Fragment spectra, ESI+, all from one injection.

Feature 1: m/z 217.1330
217.1330  100 precursor; 84.0809  52 C5H10N+; 99.0916  41 C5H11N2+;
120.0805  21 C8H10N+ (loss of C5H7NO); 111.0439  17; 155.0699  17;
173.0807  16; 189.1384  15 C12H17N2+ (loss of CO); 172.1118  8 C12H14N+ (loss of CH3NO);
179.1642  8; 179.1736  7; 179.1403  6;
75.9879  5; 155.0768  5; 179.1558  5;
124.0250  5; 70.0655  5 C4H8N+; 91.0544  5 C7H7+;
82.9130  5; 124.0307  5; 53.9751  4;
106.0651  4 C7H8N+
Call: Ion C13H17N2O+, likely [M+H]+ of C13H16N2O; structure open. Eluted at 566 s.

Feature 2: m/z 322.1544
322.1541  100 precursor; 264.1491  12 C17H18N3+ (loss of C2H2O2); 179.1590  7;
179.1677  7; 262.1332  6 C17H16N3+ (loss of C2H4O2); 179.1770  5;
149.1071  5 C9H13N2+; 155.0734  5 C11H9N+•; 98.9715  4
Call: Ion formula probably C19H20N3O2+. Eluted at 579 s.

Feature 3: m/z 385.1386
118.0648  100 C8H8N+; 385.1376  56 precursor; 124.0389  45 C6H6NO2+;
268.0807  45 C12H14NO6+; 106.0285  23 C6H4NO+; 160.0753  20 C10H10NO+;
367.1281  12 C20H19N2O5+ (loss of H2O); 250.0703  10 C12H12NO5+; 109.0281  9 C6H5O2+;
226.0701  9 C10H12NO5+; 224.9124  7; 81.0336  7 C5H5O+;
85.0286  5 C4H5O2+; 179.1728  5; 130.0647  5 C9H8N+;
304.0466  5; 127.0387  5 C6H7O3+; 226.0861  4 C14H12NO2+;
179.1650  4; 349.1173  4; 232.0598  4;
124.0125  3
Call: Tentatively O=C(OCC1OC(n2ccc3ccccc32)C(O)C(O)C1O)c1cccnc1 (C20H20N2O6, [M+H]+). Eluted at 565 s.
Candidates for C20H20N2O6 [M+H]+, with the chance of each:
0.67 O=C(OCC1OC(n2ccc3ccccc32)C(O)C(O)C1O)c1cccnc1
0.33 something else

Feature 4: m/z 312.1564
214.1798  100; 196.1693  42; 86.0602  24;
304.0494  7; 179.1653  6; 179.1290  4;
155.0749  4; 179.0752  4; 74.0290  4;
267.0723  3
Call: Precursor loses H3PO4 to 214.1798. Small ions: 86.0602 C4H8NO+. Eluted at 545 s.

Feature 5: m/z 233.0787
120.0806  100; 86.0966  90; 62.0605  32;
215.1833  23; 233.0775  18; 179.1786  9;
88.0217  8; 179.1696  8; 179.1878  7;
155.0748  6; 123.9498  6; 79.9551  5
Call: Small ions: 86.0966 C5H12N+. Often a marker: 86.0966 (leucine or isoleucine immonium); isomers are possible. Eluted at 553 s.

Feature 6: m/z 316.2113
280.1900  100 C16H26NO3+ (loss of 2 H2O); 62.0605  98 C2H8NO+; 298.2003  44 C16H28NO4+ (loss of H2O);
316.2104  30 precursor; 262.1795  29 C16H24NO2+ (loss of 3 H2O); 173.1320  17 C13H17+;
201.1269  16 C14H17O+; 135.0800  15 C9H11O+; 88.0393  10 C3H6NO2+;
219.1371  8 C14H19O2+ (loss of C2H11NO3); 159.1165  6 C12H15+; 86.0601  6 C4H8NO+;
179.1620  5; 93.0698  5 C7H9+; 79.0545  4;
304.0393  4; 179.1532  4; 179.1148  4;
81.0700  3; 91.0543  3; 117.0695  3;
70.0291  3
Call: Ion C16H30NO5+, likely [M+H]+ of C16H29NO5; structure open. Eluted at 579 s.

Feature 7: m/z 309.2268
59.0497  100 C3H7O+; 117.0908  18 C6H13O2+; 223.9625  15;
304.0538  10; 179.1146  8; 179.1662  8;
57.0341  7 C3H5O+; 179.1574  7; 179.1292  7;
223.9737  7; 183.9094  5; 115.0755  5 C6H11O2+;
186.8073  5; 105.9433  5; 93.0617  4
Call: Ion formula probably C15H33O6+. The call may need more than this one scan. Eluted at 547 s.

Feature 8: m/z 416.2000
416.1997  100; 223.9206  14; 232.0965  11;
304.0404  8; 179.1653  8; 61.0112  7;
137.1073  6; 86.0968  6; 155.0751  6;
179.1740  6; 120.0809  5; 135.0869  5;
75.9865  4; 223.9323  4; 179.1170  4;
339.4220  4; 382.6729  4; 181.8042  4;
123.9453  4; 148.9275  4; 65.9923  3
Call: Small ions: 137.1073 C8H13N2+, 120.0809 C8H10N+. Often a marker: 120.0809 (phenylalanine immonium); isomers are possible. Eluted at 547 s.

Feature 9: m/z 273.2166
86.0965  100 C5H12N+; 160.1327  50 C8H18NO2+; 179.1568  12;
144.0654  10 C6H10NO3+; 199.1806  9 C11H23N2O+ (loss of C3H6O2); 179.1479  8;
169.2210  7; 179.1654  7; 155.0674  7;
240.0049  6; 270.0554  6; 179.1194  6;
94.0552  6; 75.9813  6; 68.9101  6;
75.9156  5; 258.9990  5; 108.0380  5;
112.9365  5; 60.0913  4
Call: Ion C14H29N2O3+, likely [M+H]+ of C14H28N2O3; structure open. A better scan would help confirm this. Eluted at 573 s.

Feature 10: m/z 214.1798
62.0606  100 C2H8NO+; 214.1799  24 precursor; 69.0703  10 C5H9+;
135.1166  9 C10H15+ (loss of C2H9NO2); 93.0700  4; 197.1534  3;
196.1695  3
Call: The ion is C12H24NO2+. Likely class: Organonitrogen compounds. Eluted at 552 s.

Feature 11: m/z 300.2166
62.0605  100 C2H8NO+; 161.1320  67 C12H17+; 264.1951  23 C16H26NO2+ (loss of 2 H2O);
172.0962  21 C8H14NO3+; 282.2057  20 C16H28NO3+ (loss of H2O); 81.0700  18 C6H9+;
203.1424  16 C14H19O+ (loss of C2H11NO3); 95.0855  12 C7H11+; 119.0853  12 C9H11+;
107.0855  12 C8H11+; 93.0699  11 C7H9+; 91.0542  10 C7H7+;
175.1477  9 C13H19+; 88.0394  9 C3H6NO2+; 133.1009  9 C10H13+;
105.0697  8 C8H9+; 135.1165  7 C10H15+; 121.1009  7 C9H13+;
185.1325  6 C14H17+; 158.0805  6 C7H12NO3+; 55.0548  6 C4H7+;
140.0702  6 C7H10NO2+
Call: Ion C16H30NO4+, likely [M+H]+ of C16H29NO4; structure open. Eluted at 562 s.

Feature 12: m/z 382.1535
250.1113  100 C11H16N5S+; 382.1538  51 precursor; 182.0490  21 C6H8N5S+;
179.1483  9; 179.1392  8 C7H19N2O3+; 179.1573  8;
179.1270  7 C8H19O4+; 85.8716  6; 194.0500  6 C7H8N5S+;
123.9746  6; 179.1111  6; 94.0409  5;
285.1761  5; 123.9689  5 CH2NO4S+; 124.9712  5;
75.9884  5; 52.9714  5
Call: Ion formula probably C16H24N5O4S+. Eluted at 563 s.
Candidates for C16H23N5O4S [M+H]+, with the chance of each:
0.44 CSc1nc(NCC=C(C)C)c2ncn(C3OC(CO)C(O)C3O)c2n1
0.03 CSc1nc2c(NCC=C(C)C)ncnc2n1C1OC(CO)C(O)C1O
0.53 something else

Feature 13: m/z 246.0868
214.0605  100 C11H8N3O2+ (loss of CH4O); 113.0342  19 C4H5N2O2+; 95.0239  10 C4H3N2O+;
179.1211  5; 172.0964  5; 179.1662  5;
179.1570  5; 120.0439  3; 155.0697  3
Call: Ion C12H12N3O3+, likely [M+H]+ of C12H11N3O3; structure open. Eluted at 571 s.

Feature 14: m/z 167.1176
68.0498  100 C4H6N+ (loss of C5H9NO); 72.0811  50 C4H10N+ (loss of C5H5NO); 84.9598  21;
167.1177  17 precursor; 70.0655  13 C4H8N+ (loss of C5H7NO); 100.0756  13 C5H10NO+ (loss of C4H5N);
139.1226  11 C8H15N2+ (loss of CO); 55.0547  4
Call: Ion C9H15N2O+, likely [M+H]+ of C9H14N2O; structure open. Eluted at 581 s.

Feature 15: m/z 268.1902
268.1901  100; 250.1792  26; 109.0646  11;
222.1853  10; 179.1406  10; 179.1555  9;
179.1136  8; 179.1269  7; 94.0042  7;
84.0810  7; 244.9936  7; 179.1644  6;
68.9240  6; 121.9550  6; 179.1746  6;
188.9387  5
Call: Ion C15H26NO3+, likely [M+H]+ of C15H25NO3; structure open. Eluted at 574 s.

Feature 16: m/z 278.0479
55.0184  100 C3H3O+; 260.0373  63 C13H10NO3S+ (loss of H2O); 206.0270  50 C10H8NO2S+ (loss of C3H4O2);
278.0482  13 precursor; 179.1502  6; 179.1586  5;
218.0262  5 C11H8NO2S+ (loss of C2H4O2); 84.0809  5; 155.0823  4;
86.9581  4; 242.0263  4; 123.9483  4;
75.9891  4; 179.1117  4; 239.9429  3;
221.8260  3; 106.9822  3
Call: Ion formula probably C13H12NO4S+. Eluted at 557 s.
Candidates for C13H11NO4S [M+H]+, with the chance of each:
0.10 O=C(O)CCN1C(=O)SC(=Cc2ccccc2)C1=O
0.90 something else

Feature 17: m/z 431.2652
86.0966  100 C5H12N+; 205.0968  48 C11H13N2O2+; 227.1749  40 C12H23N2O2+;
199.1802  35 C11H23N2O+; 188.0704  35 C11H10NO2+; 159.0916  12 C10H11N2+;
431.2637  11 precursor; 141.1020  11 C7H13N2O+; 300.1693  8 C17H22N3O2+;
179.1598  7; 318.1803  6 C17H24N3O3+; 304.0506  6;
272.1744  6 C16H22N3O+; 75.9882  5; 179.8492  4;
347.9983  4; 410.4340  4; 179.1947  4;
179.1685  4; 76.9750  4; 68.9226  4;
211.0781  4
Call: Ion C23H35N4O4+, likely [M+H]+ of C23H34N4O4; structure open. Eluted at 560 s.
Candidates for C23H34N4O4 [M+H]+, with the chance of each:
0.17 CC(C)CC(N)C(=O)NC(CC(C)C)C(=O)NC(Cc1c[nH]c2ccccc12)C(=O)O
0.12 CCC(C)C(N)C(=O)NC(CC(C)C)C(=O)NC(Cc1c[nH]c2ccccc12)C(=O)O
0.10 CCC(C)C(NC(=O)C(N)CC(C)C)C(=O)NC(Cc1c[nH]c2ccccc12)C(=O)O
0.08 CCC(C)C(N)C(=O)NC(C(=O)NC(Cc1c[nH]c2ccccc12)C(=O)O)C(C)CC
0.53 something else

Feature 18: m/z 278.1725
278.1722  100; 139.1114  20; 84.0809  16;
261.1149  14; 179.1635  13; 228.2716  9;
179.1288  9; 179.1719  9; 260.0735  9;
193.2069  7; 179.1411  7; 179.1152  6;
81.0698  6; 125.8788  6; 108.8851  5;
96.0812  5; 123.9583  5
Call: Ion formula probably C14H25NNaO3+. Another ion of the same compound would help confirm this. Eluted at 560 s.

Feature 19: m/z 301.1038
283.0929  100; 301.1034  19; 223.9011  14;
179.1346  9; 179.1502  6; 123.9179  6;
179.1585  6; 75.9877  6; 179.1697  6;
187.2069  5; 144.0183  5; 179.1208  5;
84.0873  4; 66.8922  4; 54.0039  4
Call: Precursor loses H2O to 283.0929. Ranked ion formulas (unconfirmed): C15H18NaO5+ (29% of fragment height). Eluted at 576 s.

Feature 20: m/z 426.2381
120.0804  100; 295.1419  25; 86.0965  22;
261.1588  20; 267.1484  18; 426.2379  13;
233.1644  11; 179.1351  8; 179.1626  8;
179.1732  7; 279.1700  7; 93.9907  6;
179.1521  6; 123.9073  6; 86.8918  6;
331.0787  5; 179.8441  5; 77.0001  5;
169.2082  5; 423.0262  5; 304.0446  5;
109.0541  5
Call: Small ions: 120.0804 C8H10N+, 86.0965 C5H12N+. Often a marker: 120.0804 (phenylalanine immonium), 86.0965 (leucine or isoleucine immonium); isomers are possible. Ranked ion formulas (unconfirmed): C24H32N3O4+ (45% of fragment height). Eluted at 577 s.

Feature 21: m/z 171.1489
89.0710  100 C3H9N2O+ (loss of C6H10); 171.1487  100 precursor; 72.0447  87 C3H6NO+ (loss of C6H13N);
100.0755  26 C5H10NO+ (loss of C4H9N); 83.0858  20 C6H11+ (loss of C3H8N2O); 55.0548  9 C4H7+;
94.0071  6; 135.0816  6; 70.0056  4;
59.9535  4
Call: Tentatively 3-Cyclohexyl-1,1-dimethylurea, CN(C)C(=O)NC1CCCCC1 or a related isomer (C9H18N2O, [M+H]+). Eluted at 544 s.
Candidates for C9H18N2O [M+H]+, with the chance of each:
0.44 3-Cyclohexyl-1,1-dimethylurea, CN(C)C(=O)NC1CCCCC1
0.56 something else

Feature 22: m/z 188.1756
72.0812  100 C4H10N+; 100.0757  61 C5H10NO+ (loss of C4H12N2); 188.1754  51 precursor;
171.1489  44 C9H19N2O+ (loss of NH3); 114.0912  21 C6H12NO+ (loss of C3H10N2); 58.0657  19 C3H8N+;
105.0698  16; 143.0854  16; 145.1011  13;
171.1170  9; 112.1118  9 C7H14N+ (loss of C2H8N2O); 93.9967  7;
74.0551  7; 179.1618  6; 181.1391  6;
66.0717  6; 81.0466  5
Call: Tentatively N1-Acetylspermidine, CC(=O)NCCCNCCCCN (C9H21N3O, [M+H]+). Eluted at 550 s.
Candidates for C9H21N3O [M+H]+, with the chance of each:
0.58 N1-Acetylspermidine, CC(=O)NCCCNCCCCN
0.03 N8-Acetylspermidine, CC(=O)NCCCCNCCCN
0.39 something else

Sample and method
Method: positive ionization, MS/MS, C18 HPLC-HRMS
Run type: pooled QC
Study: Comparative metabolomics with Metaboseek reveals functions of peroxisomal alpha-oxidation in C. elegans
Tags: metabolomics, C. elegans, alpha-oxidation, beta-oxidation, peroxisome, comparative
